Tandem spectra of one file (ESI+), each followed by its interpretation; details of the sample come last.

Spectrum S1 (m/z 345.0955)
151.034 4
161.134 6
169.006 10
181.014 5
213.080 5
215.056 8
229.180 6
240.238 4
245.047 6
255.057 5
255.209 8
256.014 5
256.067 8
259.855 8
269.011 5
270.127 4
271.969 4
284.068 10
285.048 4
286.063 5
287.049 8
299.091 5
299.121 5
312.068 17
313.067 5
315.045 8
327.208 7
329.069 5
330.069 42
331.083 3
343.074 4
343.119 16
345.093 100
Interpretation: Ion C18H17O7+, likely [M+H]+ of C18H16O7; structure open. Retention 301 s.

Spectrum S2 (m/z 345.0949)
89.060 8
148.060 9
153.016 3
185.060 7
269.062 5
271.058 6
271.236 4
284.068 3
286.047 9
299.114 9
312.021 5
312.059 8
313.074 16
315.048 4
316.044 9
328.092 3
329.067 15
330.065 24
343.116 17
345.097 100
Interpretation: Ion C18H17O7+, likely [M+H]+ of C18H16O7; structure open. Retention 303 s.

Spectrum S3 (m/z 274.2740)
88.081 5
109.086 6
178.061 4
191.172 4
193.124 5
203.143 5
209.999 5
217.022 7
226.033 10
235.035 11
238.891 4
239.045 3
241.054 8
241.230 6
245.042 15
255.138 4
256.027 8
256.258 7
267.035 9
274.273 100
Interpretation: Composition C16H36NO2+; not identified further. A better scan would help confirm this. Retention 322 s.

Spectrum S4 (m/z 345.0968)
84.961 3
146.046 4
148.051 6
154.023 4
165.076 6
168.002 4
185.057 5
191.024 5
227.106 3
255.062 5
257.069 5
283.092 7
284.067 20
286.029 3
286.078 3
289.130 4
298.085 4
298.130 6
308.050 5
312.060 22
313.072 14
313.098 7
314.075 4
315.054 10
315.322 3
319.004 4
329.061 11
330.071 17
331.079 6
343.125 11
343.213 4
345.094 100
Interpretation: Ion C18H17O7+, likely [M+H]+ of C18H16O7; structure open. Retention 300 s.

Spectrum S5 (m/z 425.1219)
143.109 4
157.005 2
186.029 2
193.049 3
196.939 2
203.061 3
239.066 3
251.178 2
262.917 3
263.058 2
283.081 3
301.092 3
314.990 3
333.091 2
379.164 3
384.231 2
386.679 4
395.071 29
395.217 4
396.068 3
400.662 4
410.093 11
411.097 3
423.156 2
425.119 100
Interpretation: Ion C21H22NaO8+, likely [M+Na]+ of C21H22O8; structure open. A better scan would help confirm this. (p = 0.81). Retention 313 s.
Peak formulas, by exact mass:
425.119 C21H22NaO8+ precursor
395.071 C19H16NaO8+ loss of C2H6
333.091 C15H18NaO7+ loss of C6H4O
301.092 C13H17O8+
283.081 C13H15O7+
239.066 C13H12NaO3+
193.049 C10H9O4+
Chance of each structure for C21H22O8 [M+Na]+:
COc1ccc(OC)c(-c2cc(=O)c3c(OC)c(OC)c(OC)c(OC)c3o2)c1: 4%
Nobiletin, COc1ccc(-c2cc(=O)c3c(OC)c(OC)c(OC)c(OC)c3o2)cc1OC: 4%
Hexamethylquercetagetin, COc1ccc(-c2oc3cc(OC)c(OC)c(OC)c3c(=O)c2OC)cc1OC: 3%
other: 89%

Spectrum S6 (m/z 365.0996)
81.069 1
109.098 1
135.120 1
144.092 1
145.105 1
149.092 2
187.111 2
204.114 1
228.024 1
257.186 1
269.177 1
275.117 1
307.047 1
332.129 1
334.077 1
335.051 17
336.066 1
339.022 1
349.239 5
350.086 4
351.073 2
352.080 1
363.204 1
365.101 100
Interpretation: Ion C19H18NaO6+, likely [M+Na]+ of C19H18O6; structure open. (p = 0.88). Retention 317 s.
Peak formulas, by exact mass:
365.101 C19H18NaO6+ precursor
335.051 C17H12NaO6+ loss of C2H6
187.111 C13H15O+
Chance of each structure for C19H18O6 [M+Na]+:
zapotin, COc1cccc(OC)c1-c1cc(=O)c2c(OC)c(OC)ccc2o1: 21%
other: 79%

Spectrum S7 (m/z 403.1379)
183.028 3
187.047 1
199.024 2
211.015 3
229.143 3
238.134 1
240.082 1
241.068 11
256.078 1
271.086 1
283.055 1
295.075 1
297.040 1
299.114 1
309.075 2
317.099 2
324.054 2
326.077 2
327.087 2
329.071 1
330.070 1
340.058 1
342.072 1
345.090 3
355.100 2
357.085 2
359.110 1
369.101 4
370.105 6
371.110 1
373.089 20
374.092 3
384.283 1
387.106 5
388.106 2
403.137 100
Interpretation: Ion C21H23O8+, likely [M+H]+ of C21H22O8; structure open. Class: Flavonoids. (p = 0.90). Retention 307 s.
Peak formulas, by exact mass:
403.137 C21H23O8+ precursor
387.106 C20H19O8+ loss of CH4
373.089 C19H17O8+ loss of C2H6
359.110 C19H19O7+ loss of C2H4O
327.087 C18H15O6+ loss of C3H8O2
317.099 C17H17O6+ loss of C4H6O2
309.075 C18H13O5+ loss of C3H10O3
299.114 C14H19O7+
241.068 C11H13O6+
199.024 C8H7O6+
183.028 C8H7O5+
Chance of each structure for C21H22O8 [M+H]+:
Hexamethylquercetagetin, COc1ccc(-c2oc3cc(OC)c(OC)c(OC)c3c(=O)c2OC)cc1OC: 7%
5,6,8,3',4',5'-Hexamethoxyflavone, COc1cc(-c2cc(=O)c3c(OC)c(OC)cc(OC)c3o2)cc(OC)c1OC: 3%
other: 90%

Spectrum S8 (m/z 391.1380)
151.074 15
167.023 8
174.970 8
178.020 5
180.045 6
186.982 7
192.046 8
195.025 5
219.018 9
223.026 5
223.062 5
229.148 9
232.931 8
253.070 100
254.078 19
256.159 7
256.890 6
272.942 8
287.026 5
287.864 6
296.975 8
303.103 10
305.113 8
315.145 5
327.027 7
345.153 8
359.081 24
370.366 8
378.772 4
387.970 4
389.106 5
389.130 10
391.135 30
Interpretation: Tentative composition C20H23O8+. A better scan would help confirm this. (p = 0.86). Retention 304 s.
Peak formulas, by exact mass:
253.070 C12H13O6+
151.074 C9H11O2+

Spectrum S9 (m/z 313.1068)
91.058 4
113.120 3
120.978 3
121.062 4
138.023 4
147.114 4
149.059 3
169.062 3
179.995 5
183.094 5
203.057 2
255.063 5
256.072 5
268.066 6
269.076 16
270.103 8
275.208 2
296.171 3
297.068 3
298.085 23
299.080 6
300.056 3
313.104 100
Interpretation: Ion C18H17O5+, likely [M+H]+ of C18H16O5; structure open. Retention 310 s.

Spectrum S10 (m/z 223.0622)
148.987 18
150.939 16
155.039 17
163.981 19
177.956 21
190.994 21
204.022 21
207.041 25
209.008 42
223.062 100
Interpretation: Likely iron adduct ion: FeC7H19O4+. A better scan would help confirm this. (p = 0.77). Retention 312 s.

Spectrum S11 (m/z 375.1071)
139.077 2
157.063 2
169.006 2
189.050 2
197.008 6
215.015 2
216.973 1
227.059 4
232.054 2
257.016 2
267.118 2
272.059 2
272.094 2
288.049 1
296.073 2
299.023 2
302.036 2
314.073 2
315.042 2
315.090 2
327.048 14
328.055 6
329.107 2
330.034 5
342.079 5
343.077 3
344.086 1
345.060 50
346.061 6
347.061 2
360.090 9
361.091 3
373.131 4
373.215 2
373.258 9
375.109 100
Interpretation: Ion C19H19O8+, likely [M+H]+ of C19H18O8; structure open. Class: Flavonoids. A better scan would help confirm this. (p = 0.87). Retention 318 s.
Peak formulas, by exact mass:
375.109 C19H19O8+ precursor
345.060 C17H13O8+ loss of C2H6
343.077 C18H15O7+ loss of CH4O
327.048 C17H11O7+ loss of C2H8O
197.008 C8H5O6+
Chance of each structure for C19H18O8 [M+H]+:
Ternatin, COc1cc(-c2oc3c(OC)c(OC)cc(O)c3c(=O)c2OC)ccc1O: 6%
8-Methoxycirsilineol, COc1cc(-c2cc(=O)c3c(O)c(OC)c(OC)c(OC)c3o2)ccc1O: 4%
Calycopterin, COc1c(OC)c(O)c2c(=O)c(OC)c(-c3ccc(O)cc3)oc2c1OC: 3%
skullcapflavone II, COc1cccc(O)c1-c1cc(=O)c2c(O)c(OC)c(OC)c(OC)c2o1: 3%
other: 84%

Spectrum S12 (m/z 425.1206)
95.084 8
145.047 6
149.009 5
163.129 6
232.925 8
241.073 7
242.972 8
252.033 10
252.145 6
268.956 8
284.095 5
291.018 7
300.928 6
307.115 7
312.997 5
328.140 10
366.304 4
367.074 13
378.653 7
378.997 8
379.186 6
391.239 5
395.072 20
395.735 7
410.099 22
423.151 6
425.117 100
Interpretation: Tentative composition C21H22NaO8+. Retention 307 s.

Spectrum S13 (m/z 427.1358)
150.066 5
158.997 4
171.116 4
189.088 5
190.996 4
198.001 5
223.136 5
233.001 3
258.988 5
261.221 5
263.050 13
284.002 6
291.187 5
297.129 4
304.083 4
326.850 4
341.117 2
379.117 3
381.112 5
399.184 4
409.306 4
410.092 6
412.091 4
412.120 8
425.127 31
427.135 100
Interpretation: Tentative composition C21H24NaO8+. A better scan would help confirm this. Retention 308 s.

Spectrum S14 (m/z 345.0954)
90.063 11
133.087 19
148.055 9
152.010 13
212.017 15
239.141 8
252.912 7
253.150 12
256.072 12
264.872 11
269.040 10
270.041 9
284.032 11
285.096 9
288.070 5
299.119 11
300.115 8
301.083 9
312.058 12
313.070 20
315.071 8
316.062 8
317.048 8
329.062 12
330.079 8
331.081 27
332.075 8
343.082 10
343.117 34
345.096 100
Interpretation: Composition C18H17O7+; not identified further. A better scan would help confirm this. Retention 302 s.

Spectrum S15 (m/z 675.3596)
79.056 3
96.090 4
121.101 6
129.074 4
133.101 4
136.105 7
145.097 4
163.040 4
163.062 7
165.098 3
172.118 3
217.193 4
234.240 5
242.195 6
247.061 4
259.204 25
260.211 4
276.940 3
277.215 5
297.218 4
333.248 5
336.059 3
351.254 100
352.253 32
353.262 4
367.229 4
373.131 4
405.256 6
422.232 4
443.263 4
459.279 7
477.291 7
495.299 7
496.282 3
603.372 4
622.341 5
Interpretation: Tentative composition C33H55O14+. A better scan would help confirm this. (p = 0.75). Retention 301 s.
Peak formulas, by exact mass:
459.279 C20H43O11+
351.254 C21H35O4+
277.215 C18H29O2+
259.204 C18H27O+
217.193 C16H25+
133.101 C10H13+
121.101 C9H13+

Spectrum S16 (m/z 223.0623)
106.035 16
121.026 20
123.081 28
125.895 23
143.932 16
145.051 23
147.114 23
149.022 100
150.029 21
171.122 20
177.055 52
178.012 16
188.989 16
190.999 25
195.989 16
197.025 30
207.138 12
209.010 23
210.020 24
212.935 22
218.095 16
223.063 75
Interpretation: Likely calcium adduct ion: CaC10H15O3+. A better scan would help confirm this. (p = 0.78). Retention 305 s.

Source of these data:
Species: Citrus sinensis
Instrument: maXis 4G
Extract: ethanol (100%)
Material: leaf
Study: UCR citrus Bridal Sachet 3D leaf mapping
